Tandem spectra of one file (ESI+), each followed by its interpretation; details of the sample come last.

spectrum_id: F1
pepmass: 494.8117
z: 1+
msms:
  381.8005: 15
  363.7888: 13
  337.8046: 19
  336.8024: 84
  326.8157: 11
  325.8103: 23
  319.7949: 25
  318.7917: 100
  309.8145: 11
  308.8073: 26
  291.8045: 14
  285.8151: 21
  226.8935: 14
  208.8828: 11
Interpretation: Reads as inorganic or metal-containing ion. Estimated probability 0.80. Observed at 614 s.

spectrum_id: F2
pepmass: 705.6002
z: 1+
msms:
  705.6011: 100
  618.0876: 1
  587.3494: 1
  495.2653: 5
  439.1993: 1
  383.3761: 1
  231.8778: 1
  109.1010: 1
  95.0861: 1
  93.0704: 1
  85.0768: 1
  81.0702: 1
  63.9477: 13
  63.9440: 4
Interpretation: Low-mass fragments fit 109.1010 C8H13+, 95.0861 C7H11+, 93.0704 C7H9+, 81.0702 C6H9+. Observed at 615 s.

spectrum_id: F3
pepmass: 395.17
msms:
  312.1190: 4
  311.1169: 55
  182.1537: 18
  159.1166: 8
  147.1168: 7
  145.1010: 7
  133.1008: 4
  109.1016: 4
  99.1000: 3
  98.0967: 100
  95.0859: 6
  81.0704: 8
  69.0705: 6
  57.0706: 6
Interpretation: Low-mass fragments fit 147.1168 C11H15+, 145.1010 C11H13+, 98.0967 C6H12N+, 95.0859 C7H11+, 81.0704 C6H9+, 69.0705 C5H9+. Observed at 617 s.

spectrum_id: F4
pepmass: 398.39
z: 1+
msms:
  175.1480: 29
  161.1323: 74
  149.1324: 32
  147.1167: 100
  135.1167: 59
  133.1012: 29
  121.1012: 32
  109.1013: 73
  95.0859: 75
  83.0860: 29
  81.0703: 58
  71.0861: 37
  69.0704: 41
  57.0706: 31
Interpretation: Low-mass fragments fit 161.1323 C12H17+, 149.1324 C11H17+, 147.1167 C11H15+, 135.1167 C10H15+, 133.1012 C10H13+, 121.1012 C9H13+, 109.1013 C8H13+, 95.0859 C7H11+, 83.0860 C6H11+, 81.0703 C6H9+, 71.0861 C5H11+, 69.0704 C5H9+. Observed at 616 s.

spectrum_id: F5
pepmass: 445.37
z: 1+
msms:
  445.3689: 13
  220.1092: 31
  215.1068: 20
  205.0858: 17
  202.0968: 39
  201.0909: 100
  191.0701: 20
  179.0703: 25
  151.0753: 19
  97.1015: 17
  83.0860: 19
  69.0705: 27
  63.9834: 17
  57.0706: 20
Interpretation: Low-mass fragments fit 97.1015 C7H13+, 83.0860 C6H11+, 69.0705 C5H9+. Observed at 608 s.

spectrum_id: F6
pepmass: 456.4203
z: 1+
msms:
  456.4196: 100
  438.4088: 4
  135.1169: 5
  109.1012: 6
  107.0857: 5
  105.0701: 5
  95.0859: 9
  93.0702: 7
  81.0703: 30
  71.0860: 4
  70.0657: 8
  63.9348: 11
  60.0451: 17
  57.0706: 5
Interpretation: Low-mass fragments fit 135.1169 C10H15+, 109.1012 C8H13+, 107.0857 C8H11+, 105.0701 C8H9+, 95.0859 C7H11+, 93.0702 C7H9+, 81.0703 C6H9+, 71.0860 C5H11+, 70.0657 C4H8N+, 60.0451 C2H6NO+. Observed at 619 s.

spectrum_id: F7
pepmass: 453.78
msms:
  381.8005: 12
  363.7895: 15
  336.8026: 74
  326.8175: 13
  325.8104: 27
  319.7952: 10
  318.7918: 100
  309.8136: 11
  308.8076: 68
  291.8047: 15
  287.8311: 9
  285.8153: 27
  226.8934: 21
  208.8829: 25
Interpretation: Reads as inorganic or metal-containing ion. Estimated probability 0.80. Observed at 605 s.

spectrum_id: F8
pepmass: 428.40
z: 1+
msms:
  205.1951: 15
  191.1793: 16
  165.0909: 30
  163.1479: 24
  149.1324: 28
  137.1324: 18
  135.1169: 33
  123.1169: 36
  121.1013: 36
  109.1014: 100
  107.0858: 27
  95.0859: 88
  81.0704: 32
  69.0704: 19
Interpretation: Low-mass fragments fit 149.1324 C11H17+, 137.1324 C10H17+, 135.1169 C10H15+, 123.1169 C9H15+, 121.1013 C9H13+, 109.1014 C8H13+, 107.0858 C8H11+, 95.0859 C7H11+, 81.0704 C6H9+, 69.0704 C5H9+. Observed at 615 s.

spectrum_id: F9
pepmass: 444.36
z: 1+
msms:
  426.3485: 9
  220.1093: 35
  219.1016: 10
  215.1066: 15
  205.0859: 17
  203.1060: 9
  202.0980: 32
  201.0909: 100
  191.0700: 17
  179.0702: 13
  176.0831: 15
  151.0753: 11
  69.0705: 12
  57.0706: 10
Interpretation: Low-mass fragments fit 69.0705 C5H9+. Observed at 608 s.

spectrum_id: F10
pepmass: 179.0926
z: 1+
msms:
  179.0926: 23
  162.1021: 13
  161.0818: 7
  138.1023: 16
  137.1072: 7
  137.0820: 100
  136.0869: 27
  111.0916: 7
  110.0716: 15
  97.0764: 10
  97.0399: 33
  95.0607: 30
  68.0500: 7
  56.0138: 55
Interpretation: Low-mass fragments fit 137.0820 C6H9N4+, 136.0869 C7H10N3+, 111.0916 C6H11N2+, 110.0716 C5H8N3+, 97.0764 C5H9N2+, 97.0399 C4H5N2O+, 95.0607 C5H7N2+, 68.0500 C4H6N+. Observed at 619 s.

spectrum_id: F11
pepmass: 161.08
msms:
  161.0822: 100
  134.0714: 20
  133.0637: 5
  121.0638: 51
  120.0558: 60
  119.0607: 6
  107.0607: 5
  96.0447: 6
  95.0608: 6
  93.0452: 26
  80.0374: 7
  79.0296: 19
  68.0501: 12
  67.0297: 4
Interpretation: Low-mass fragments fit 107.0607 C6H7N2+, 96.0447 C5H6NO+, 95.0608 C5H7N2+, 93.0452 C5H5N2+, 79.0296 C4H3N2+, 68.0501 C4H6N+, 67.0297 C3H3N2+. Observed at 605 s.

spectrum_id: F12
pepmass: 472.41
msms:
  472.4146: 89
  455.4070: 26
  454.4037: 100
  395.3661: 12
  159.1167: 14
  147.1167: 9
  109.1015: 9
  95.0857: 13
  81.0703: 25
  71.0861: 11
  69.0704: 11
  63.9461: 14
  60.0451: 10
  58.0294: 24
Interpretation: Low-mass fragments fit 159.1167 C12H15+, 147.1167 C11H15+, 109.1015 C8H13+, 95.0857 C7H11+, 81.0703 C6H9+, 71.0861 C5H11+, 69.0704 C5H9+, 60.0451 C2H6NO+. Observed at 617 s.

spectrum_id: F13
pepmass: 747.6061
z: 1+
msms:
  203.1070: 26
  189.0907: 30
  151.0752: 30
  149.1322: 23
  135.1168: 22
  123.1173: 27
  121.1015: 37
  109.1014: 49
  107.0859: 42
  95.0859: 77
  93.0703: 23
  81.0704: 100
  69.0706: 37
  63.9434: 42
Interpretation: Low-mass fragments fit 135.1168 C10H15+, 123.1173 C9H15+, 121.1015 C9H13+, 109.1014 C8H13+, 107.0859 C8H11+, 95.0859 C7H11+, 93.0703 C7H9+, 81.0704 C6H9+, 69.0706 C5H9+. Observed at 618 s.

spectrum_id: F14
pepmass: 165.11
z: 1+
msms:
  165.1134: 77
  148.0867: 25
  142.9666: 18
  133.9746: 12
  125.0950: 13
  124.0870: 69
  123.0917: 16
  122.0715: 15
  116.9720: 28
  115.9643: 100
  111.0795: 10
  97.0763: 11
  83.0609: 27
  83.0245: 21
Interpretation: Low-mass fragments fit 97.0763 C5H9N2+, 83.0609 C4H7N2+. Observed at 610 s.

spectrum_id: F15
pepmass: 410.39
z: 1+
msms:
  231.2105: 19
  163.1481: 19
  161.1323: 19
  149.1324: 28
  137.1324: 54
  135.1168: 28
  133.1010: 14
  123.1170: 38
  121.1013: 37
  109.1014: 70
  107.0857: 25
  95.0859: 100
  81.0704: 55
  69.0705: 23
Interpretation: Low-mass fragments fit 163.1481 C12H19+, 149.1324 C11H17+, 137.1324 C10H17+, 135.1168 C10H15+, 133.1010 C10H13+, 123.1170 C9H15+, 121.1013 C9H13+, 109.1014 C8H13+, 107.0857 C8H11+, 95.0859 C7H11+, 81.0704 C6H9+, 69.0705 C5H9+. Observed at 614 s.

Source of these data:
Sample origin: Euphorbiaceae
Acquired on: Q-Exactive Plus
Preparation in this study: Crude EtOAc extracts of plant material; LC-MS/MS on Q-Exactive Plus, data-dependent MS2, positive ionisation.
Setting: New Caledonia
Extract: ethyl acetate
Material: plant crude extract
Method: Q-Exactive Plus, ddMS2, positive mode
Study: New Caledonian Euphorbiaceae part2
MassIVE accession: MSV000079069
